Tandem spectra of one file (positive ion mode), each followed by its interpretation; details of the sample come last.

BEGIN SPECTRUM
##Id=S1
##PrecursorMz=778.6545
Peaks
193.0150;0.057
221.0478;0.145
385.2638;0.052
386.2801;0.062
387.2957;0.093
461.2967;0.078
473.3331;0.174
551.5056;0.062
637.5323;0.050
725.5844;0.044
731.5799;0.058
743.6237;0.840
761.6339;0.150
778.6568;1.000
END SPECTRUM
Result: Best ion formula, uncertain: C47H88NO7+. The call may need more than this one scan. Eluted at 528 s.

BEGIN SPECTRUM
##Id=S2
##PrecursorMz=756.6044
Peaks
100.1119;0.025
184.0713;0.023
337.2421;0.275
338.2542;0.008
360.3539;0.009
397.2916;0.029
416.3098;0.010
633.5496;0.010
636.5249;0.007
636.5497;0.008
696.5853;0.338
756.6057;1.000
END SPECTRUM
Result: Losses from the precursor: C2H4O2 to 696.5853. By mass alone: 100.1119 C6H14N+. Eluted at 553 s.

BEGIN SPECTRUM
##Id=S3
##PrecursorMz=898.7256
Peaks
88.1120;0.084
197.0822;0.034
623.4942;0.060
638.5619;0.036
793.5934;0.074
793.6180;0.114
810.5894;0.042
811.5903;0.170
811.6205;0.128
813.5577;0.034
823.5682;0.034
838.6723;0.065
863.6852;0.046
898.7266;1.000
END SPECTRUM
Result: By mass alone: 88.1120 C5H14N+. Eluted at 513 s.

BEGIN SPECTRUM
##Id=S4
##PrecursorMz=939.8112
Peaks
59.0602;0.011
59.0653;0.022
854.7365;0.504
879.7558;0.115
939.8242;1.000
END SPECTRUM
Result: Best ion formula, uncertain: C59H107N2O6+. This ion alone may not settle the call. Confidence 0.66. Eluted at 618 s.
Assigned peaks: 879.7558 C56H99N2O5+ (loss of C3H8O) | 939.8242 C59H107N2O6+ (precursor)

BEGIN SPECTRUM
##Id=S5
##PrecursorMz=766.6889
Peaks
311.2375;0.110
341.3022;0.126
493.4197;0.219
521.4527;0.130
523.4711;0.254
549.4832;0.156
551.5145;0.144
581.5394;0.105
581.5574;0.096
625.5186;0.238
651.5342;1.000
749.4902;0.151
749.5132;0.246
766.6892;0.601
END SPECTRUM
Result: The ion is C47H92NO6+. This scan alone may not settle the call. Eluted at 592 s.

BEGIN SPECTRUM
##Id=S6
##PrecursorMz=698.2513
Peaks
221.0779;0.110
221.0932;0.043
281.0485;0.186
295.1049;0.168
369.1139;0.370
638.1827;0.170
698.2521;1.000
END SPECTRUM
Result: Reads as siloxane background ion. This scan alone may not settle the call. Confidence 0.93. Eluted at 520 s.

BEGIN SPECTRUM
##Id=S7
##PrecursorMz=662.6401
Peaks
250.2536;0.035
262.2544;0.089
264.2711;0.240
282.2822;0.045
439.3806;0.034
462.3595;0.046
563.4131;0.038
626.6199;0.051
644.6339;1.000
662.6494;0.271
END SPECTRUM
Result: A weak lead: Cer 43:2;O2, C43H83NO3, [M+H]+. Confidence 0.56. Eluted at 520 s.
Assigned peaks: 262.2544 C18H32N+ | 644.6339 C43H82NO2+ (loss of H2O) | 662.6494 C43H84NO3+ (precursor)

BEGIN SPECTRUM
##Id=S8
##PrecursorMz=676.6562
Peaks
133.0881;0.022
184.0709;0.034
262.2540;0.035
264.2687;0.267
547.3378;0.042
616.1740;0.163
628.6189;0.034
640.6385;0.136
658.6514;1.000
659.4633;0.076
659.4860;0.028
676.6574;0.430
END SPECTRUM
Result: A weak lead: Cer 44:2;O2, C44H85NO3, [M+H]+. Confidence 0.56. Eluted at 535 s.
Assigned peaks: 264.2687 C18H34N+ | 640.6385 C44H82NO+ (loss of 2 H2O) | 658.6514 C44H84NO2+ (loss of H2O) | 676.6574 C44H86NO3+ (precursor)

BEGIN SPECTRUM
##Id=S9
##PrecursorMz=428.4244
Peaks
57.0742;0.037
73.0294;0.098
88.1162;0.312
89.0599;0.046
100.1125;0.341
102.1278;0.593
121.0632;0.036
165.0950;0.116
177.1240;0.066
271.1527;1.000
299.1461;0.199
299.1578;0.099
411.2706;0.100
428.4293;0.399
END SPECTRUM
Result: By mass alone: 102.1278 C6H16N+, 100.1125 C6H14N+. Eluted at 514 s.

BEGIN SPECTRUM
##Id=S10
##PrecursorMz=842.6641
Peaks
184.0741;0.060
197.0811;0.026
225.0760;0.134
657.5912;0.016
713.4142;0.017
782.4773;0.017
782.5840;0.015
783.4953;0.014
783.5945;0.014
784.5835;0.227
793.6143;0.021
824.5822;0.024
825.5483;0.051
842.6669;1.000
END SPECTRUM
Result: Likely the lipid PC 40:2 (C48H92NO8P, [M+H]+). Confidence 0.76. Eluted at 544 s.
Assigned peaks: 184.0741 C5H15NO4P+ | 197.0811 C10H13O4+ | 225.0760 C11H13O5+ | 783.5945 C45H84O8P+ (loss of C3H9N) | 784.5835 C44H83NO8P+ (loss of C4H10) | 793.6143 C47H86O7P+ (loss of CH7NO) | 842.6669 C48H93NO8P+ (precursor)

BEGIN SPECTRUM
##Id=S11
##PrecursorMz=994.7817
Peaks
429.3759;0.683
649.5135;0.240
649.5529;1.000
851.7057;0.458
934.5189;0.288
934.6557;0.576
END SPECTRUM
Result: Best ion formula, uncertain: C65H104NO6+. This scan alone may not settle the call. Eluted at 603 s.

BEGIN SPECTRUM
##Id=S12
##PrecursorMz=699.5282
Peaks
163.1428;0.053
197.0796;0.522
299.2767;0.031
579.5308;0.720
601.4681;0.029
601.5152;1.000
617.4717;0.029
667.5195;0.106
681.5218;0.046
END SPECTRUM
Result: Reads as inorganic or metal-containing ion. Confidence 0.80. Eluted at 569 s.

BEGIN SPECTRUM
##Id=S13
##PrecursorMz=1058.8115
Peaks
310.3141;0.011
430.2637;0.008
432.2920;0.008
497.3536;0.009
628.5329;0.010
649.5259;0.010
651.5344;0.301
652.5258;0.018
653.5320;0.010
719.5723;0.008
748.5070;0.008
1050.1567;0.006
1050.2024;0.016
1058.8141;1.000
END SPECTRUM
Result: Best ion formula, uncertain: C63H113NO9P+. Confidence 0.80. Eluted at 539 s.

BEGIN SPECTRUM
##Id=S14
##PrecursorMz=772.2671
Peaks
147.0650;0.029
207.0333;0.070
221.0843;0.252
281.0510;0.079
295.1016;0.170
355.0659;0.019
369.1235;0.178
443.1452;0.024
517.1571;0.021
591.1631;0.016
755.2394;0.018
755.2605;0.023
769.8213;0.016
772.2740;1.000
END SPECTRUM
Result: Reads as siloxane background ion. Confidence 0.95. Eluted at 543 s.

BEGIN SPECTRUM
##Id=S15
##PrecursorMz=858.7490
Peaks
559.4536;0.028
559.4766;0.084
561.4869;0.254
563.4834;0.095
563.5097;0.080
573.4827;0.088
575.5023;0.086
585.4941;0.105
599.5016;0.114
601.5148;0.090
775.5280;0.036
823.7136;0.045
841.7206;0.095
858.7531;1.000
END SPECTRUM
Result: Best ion formula, uncertain: C54H100NO6+. This scan alone may not settle the call. Confidence 0.68. Eluted at 607 s.
Assigned peaks: 561.4869 C36H65O4+ | 575.5023 C37H67O4+ | 599.5016 C39H67O4+ | 823.7136 C54H95O5+ (loss of H2O + NH3) | 858.7531 C54H100NO6+ (precursor)

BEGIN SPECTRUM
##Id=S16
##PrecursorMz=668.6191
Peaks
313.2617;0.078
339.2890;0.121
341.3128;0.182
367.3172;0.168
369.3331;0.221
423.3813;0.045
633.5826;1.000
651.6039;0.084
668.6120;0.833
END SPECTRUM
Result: Formula candidates: C41H82NO5+ (54% of fragment height). Losses from the precursor: H2O + NH3 to 633.5826. Eluted at 532 s.

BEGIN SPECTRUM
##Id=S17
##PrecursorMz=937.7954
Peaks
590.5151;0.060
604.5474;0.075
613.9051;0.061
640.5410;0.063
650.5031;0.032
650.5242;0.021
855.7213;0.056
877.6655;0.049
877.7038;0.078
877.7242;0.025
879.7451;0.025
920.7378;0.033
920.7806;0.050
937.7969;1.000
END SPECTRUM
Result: Best ion formula, uncertain: C59H105N2O6+. This ion alone may not settle the call. Confidence 0.83. Eluted at 618 s.
Assigned peaks: 590.5151 C37H68NO4+ | 604.5474 C42H70NO+ | 650.5031 C41H66N2O4+• | 877.7242 C57H97O6+ (loss of C2H8N2) | 879.7451 C57H99O6+ (loss of C2H6N2) | 937.7969 C59H105N2O6+ (precursor)

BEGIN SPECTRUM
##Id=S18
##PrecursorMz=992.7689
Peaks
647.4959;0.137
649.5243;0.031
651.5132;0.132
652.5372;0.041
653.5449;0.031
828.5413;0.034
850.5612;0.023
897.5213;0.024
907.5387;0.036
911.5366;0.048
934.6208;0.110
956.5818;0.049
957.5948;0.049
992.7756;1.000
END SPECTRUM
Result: Best ion formula, uncertain: C65H102NO6+. Eluted at 590 s.

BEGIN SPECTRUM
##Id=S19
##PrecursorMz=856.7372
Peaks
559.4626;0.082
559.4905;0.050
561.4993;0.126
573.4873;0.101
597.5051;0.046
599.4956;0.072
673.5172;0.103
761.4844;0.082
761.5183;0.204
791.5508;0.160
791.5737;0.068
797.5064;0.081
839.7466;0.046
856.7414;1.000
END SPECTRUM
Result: Best ion formula, uncertain: C54H98NO6+. Eluted at 594 s.

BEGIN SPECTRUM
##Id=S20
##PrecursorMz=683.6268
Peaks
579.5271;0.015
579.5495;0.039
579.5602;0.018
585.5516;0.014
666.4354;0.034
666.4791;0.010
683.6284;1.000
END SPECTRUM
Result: Reads as inorganic or metal-containing ion. Confidence 0.65. Eluted at 556 s.

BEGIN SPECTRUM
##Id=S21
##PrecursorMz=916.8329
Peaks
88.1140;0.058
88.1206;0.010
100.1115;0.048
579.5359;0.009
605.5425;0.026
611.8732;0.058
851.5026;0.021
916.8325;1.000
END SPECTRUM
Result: Best ion formula, uncertain: C58H110NO6+. Eluted at 612 s.

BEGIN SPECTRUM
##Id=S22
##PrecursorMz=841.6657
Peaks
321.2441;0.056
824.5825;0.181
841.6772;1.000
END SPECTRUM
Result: The ion is C51H94KO6+. This ion alone may not settle the call. Eluted at 609 s.

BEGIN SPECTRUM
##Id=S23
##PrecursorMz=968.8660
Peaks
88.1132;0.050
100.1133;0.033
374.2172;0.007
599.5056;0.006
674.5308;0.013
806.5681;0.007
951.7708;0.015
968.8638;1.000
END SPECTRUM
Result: Best ion formula, uncertain: C62H114NO6+. Eluted at 618 s.

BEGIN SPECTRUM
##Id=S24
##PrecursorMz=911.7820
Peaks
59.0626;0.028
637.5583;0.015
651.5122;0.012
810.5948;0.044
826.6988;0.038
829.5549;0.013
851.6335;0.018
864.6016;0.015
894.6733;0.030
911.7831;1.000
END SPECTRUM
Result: The ion is C57H103N2O6+. This ion alone may not settle the call. Eluted at 602 s.

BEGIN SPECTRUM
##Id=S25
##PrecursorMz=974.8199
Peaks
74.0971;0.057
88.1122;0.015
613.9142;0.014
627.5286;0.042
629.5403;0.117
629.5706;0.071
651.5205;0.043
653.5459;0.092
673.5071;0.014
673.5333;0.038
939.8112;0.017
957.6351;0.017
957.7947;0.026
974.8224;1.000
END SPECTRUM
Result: Best ion formula, uncertain: C63H108NO6+. Confidence 0.80. Eluted at 624 s.
Assigned peaks: 629.5403 C40H71NO4+• | 629.5706 C38H77O6+ | 651.5205 C42H69NO4+• | 673.5071 C44H67NO4+• | 957.7947 C63H105O6+ (loss of NH3) | 974.8224 C63H108NO6+ (precursor)

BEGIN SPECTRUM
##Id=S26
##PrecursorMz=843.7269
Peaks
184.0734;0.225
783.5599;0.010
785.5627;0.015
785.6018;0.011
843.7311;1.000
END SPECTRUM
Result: Likely formula C49H99N2O6P ([M+H]+, ion C49H100N2O6P+). Confidence 0.88. Eluted at 534 s.
Assigned peaks: 184.0734 C5H15NO4P+ | 843.7311 C49H100N2O6P+ (precursor)

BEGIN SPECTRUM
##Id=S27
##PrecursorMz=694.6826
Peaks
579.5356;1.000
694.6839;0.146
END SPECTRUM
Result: Reads as inorganic or metal-containing ion. Confidence 0.80. Eluted at 518 s.

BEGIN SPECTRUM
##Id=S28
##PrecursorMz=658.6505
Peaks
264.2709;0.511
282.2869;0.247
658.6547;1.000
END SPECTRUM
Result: Best ion formula, uncertain: C44H84NO2+. This ion alone may not settle the call. Eluted at 532 s.

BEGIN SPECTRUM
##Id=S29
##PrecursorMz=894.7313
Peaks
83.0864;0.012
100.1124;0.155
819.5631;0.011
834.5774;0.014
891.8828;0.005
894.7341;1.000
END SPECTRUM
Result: By mass alone: 100.1124 C6H14N+, 83.0864 C6H11+. Eluted at 567 s.

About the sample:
Organism: Rattus norvegicus
Study design: Rats selectively bred for low (LCR) or high (HCR) running capacity were sampled at rest or after 10 minutes of exercise. Mitochondria isolated from gastrocnemius muscle were profiled by lipidomics-style LC-MS. The design compares exercise versus rest and the two lines.
Treatment: 10 minutes exercise
Method: positive mode
Material: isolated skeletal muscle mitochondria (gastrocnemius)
Strain: low capacity runner (LCR)
Study: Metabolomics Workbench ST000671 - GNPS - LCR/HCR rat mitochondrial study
